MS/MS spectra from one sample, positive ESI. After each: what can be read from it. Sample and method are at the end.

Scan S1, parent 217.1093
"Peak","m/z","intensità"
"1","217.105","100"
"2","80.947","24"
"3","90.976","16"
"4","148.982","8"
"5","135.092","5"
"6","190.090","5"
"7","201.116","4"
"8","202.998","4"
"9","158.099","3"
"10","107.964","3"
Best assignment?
Reads as inorganic or metal-containing ion. A better scan would help confirm this. Observed at 10.1 min.

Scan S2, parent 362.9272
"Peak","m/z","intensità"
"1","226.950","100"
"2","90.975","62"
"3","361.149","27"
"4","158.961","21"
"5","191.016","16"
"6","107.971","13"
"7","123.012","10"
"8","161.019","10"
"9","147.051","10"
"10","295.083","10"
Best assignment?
Reads as inorganic or metal-containing ion. A better scan would help confirm this. Observed at 10.1 min.

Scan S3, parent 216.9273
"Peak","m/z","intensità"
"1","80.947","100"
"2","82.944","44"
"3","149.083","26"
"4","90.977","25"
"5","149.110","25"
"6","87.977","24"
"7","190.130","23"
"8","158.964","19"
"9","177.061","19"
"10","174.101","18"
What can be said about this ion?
Reads as inorganic or metal-containing ion. A better scan would help confirm this. Observed at 10.1 min.

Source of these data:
MS platform: maXis
Study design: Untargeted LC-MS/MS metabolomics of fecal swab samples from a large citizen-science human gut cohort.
Run details: run type: blank
Dataset: AmericanGut3K dataset
MassIVE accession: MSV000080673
